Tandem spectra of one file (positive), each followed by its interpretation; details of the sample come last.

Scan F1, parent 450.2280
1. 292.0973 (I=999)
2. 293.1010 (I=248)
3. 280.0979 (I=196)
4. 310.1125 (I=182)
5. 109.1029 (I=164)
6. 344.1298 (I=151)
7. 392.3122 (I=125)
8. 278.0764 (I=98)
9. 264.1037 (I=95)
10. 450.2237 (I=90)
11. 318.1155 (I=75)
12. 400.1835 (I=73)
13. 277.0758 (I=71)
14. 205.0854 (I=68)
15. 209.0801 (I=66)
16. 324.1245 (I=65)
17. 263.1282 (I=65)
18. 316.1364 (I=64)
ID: Best ion formula, uncertain: C27H32NO5+. Likely class: Quinolines and derivatives. (p = 0.73). It comes off at 269 s.
Annotated peaks: 263.1282 C15H19O4+; 264.1037 C17H14NO2+; 280.0979 C17H14NO3+; 292.0973 C18H14NO3+; 316.1364 C21H18NO2+; 318.1155 C20H16NO3+; 324.1245 C19H18NO4+
Chance of each structure for C27H31NO5 [M+H]+: Yaequinolone J1, COc1ccc(C2(O)c3c(ccc4c3OC(C)(CCC=C(C)C)C=C4)NC(=O)C2OC)cc1 9%; COc1cccc(C2(O)c3c(ccc4c3OC(C)(CCC=C(C)C)C=C4)NC(=O)C2OC)c1 8%; none of these 83%

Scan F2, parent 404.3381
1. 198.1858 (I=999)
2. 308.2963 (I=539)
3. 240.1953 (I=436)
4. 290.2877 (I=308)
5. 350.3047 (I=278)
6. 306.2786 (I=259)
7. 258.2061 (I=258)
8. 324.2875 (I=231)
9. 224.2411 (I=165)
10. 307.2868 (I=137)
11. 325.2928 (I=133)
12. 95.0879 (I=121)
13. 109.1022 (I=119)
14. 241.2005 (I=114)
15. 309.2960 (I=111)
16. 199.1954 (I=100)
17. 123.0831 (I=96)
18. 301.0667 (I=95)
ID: Best ion formula, uncertain: C22H46NO5+. It comes off at 224 s.

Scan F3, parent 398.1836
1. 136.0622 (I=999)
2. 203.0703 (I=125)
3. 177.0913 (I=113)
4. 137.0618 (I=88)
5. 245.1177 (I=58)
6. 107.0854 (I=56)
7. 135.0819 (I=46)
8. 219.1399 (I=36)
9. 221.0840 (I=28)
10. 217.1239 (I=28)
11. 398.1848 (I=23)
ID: C20H24N5O4+; most likely C20H23N5O4 as [M+H]+. No structure assigned. This scan alone may not settle the call. (p = 0.75). It comes off at 203 s.
Annotated peaks: 107.0854 C8H11+; 135.0819 C9H11O+; 136.0622 C5H6N5+; 177.0913 C11H13O2+; 203.0703 C12H11O3+; 245.1177 C15H17O3+; 398.1848 precursor

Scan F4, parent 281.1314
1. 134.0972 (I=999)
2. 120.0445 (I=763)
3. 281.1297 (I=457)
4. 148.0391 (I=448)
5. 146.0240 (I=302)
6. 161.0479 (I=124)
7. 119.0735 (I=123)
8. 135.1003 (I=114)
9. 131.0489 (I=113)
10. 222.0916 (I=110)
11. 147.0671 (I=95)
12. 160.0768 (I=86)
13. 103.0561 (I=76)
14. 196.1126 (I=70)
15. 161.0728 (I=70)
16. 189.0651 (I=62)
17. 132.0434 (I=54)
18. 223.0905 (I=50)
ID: Candidate ion formulas, none certain: C14H21N2O2S+, score 0.12. Small ions: 134.0972 C9H12N+. It comes off at 218 s.

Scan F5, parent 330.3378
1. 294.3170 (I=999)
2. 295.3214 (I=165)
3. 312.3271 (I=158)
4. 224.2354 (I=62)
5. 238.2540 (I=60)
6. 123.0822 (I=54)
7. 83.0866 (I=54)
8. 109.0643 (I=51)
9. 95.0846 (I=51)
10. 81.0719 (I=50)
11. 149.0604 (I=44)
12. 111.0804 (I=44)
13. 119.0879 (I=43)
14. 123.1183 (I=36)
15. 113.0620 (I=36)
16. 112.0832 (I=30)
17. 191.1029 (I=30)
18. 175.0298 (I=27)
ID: C20H44NO2+; most likely C20H43NO2 as [M+H]+. No structure assigned. (p = 0.80). It comes off at 252 s.
Annotated peaks: 83.0866 C6H11+; 111.0804 C7H11O+; 294.3170 C20H40N+ loss of 2 H2O; 312.3271 C20H42NO+ loss of H2O

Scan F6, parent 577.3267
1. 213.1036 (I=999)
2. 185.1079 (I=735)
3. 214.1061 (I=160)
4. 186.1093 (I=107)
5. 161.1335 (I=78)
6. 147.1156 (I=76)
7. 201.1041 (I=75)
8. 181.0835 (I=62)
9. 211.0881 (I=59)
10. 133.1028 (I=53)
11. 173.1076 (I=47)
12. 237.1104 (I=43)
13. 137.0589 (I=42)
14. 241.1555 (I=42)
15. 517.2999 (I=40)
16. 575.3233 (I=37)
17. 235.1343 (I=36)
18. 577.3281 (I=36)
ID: Tentatively Teraspiridole D 130092, CC(=O)OC1CC2C(C)(C)OC(=O)CCC2(C)C2CCC3(C)OC4(CC3C12C)c1ccccc1N1C(=O)C2(CC2)NC14 (C34H44N2O6, [M+H]+). This scan alone may not settle the call. (p = 0.60). It comes off at 284 s.
Annotated peaks: 133.1028 C10H13+; 161.1335 C12H17+; 173.1076 C11H13N2+; 181.0835 C5H13N2O5+; 185.1079 C12H13N2+; 201.1041 C12H13N2O+; 211.0881 C13H11N2O+; 213.1036 C13H13N2O+; 241.1555 C12H21N2O3+
Chance of each structure for C34H44N2O6 [M+H]+: Teraspiridole D 130092, CC(=O)OC1CC2C(C)(C)OC(=O)CCC2(C)C2CCC3(C)OC4(CC3C12C)c1ccccc1N1C(=O)C2(CC2)NC14 60%; none of these 40%

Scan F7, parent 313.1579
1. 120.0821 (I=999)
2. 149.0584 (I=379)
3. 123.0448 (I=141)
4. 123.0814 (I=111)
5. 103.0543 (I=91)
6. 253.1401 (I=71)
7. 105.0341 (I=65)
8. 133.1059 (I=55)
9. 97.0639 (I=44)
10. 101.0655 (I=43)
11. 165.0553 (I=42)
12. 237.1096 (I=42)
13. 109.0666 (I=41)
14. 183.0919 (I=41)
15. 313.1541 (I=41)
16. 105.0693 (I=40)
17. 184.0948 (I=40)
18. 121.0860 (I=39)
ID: Small ions: 123.0814 C8H11O+, 120.0821 C8H10N+, 103.0543 C8H7+. It comes off at 170 s.

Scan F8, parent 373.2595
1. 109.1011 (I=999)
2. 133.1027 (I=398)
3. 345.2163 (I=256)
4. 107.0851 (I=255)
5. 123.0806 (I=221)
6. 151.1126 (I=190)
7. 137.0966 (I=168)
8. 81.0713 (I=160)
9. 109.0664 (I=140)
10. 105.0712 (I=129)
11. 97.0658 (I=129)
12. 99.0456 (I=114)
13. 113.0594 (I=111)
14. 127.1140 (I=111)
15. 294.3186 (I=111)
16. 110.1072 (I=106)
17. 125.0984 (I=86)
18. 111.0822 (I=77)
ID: Best ion formula, uncertain: C20H37O6+. (p = 0.80). It comes off at 263 s.
Annotated peaks: 97.0658 C6H9O+; 105.0712 C8H9+; 107.0851 C8H11+; 109.1011 C8H13+; 113.0594 C6H9O2+; 123.0806 C8H11O+; 133.1027 C10H13+; 137.0966 C9H13O+; 151.1126 C10H15O+

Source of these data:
Species: Curvularia pisi
Instrument: impact HD
Study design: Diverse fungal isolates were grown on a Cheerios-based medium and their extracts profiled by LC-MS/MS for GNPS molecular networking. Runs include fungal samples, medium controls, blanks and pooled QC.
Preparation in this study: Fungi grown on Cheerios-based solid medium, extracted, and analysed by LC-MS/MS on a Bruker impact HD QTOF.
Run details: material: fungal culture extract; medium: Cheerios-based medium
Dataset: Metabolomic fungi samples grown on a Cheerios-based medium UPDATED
Keywords: Metabolomic, fungi, Microbes, Cheerios
